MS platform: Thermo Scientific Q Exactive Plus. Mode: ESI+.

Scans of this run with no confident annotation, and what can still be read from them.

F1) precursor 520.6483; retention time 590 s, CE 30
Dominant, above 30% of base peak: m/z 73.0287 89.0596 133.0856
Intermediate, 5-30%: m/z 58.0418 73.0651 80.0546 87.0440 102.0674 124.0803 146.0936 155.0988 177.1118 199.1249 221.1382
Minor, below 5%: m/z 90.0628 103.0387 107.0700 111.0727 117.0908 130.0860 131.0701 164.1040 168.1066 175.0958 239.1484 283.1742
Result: Reads as multiply charged ion. Another ion of the same compound would help confirm this. Confidence 0.90. The spectrum may be mixed.

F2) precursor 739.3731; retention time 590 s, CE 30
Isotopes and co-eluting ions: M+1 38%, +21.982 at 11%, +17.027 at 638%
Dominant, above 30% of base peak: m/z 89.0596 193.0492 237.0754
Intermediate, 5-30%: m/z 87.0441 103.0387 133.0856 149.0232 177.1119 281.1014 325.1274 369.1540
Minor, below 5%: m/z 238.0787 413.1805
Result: Tentative composition C34H59O17+. Confidence 0.66.
Peak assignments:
  87.0441 = C4H7O2+
  89.0596 = C4H9O2+
  103.0387 = C4H7O3+
  149.0232 = C8H5O3+
  177.1119 = C8H17O4+
  193.0492 = C10H9O4+
  237.0754 = C12H13O5+
  281.1014 = C14H17O6+
  325.1274 = C16H21O7+
  369.1540 = C18H25O8+

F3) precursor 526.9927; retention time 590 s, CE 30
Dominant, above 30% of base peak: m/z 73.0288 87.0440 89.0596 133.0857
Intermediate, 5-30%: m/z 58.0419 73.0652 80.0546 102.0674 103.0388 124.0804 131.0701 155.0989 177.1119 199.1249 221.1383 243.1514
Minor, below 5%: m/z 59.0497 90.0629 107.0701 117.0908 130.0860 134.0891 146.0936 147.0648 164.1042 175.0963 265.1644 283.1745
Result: Fragments with one fitting formula: 131.0701 C6H11O3+, 103.0388 C4H7O3+, 89.0596 C4H9O2+, 87.0440 C4H7O2+, 73.0652 C4H9O+, 73.0288 C3H5O2+. Possible markers: 89.0596 (polyethylene glycol unit). The spectrum may be mixed.
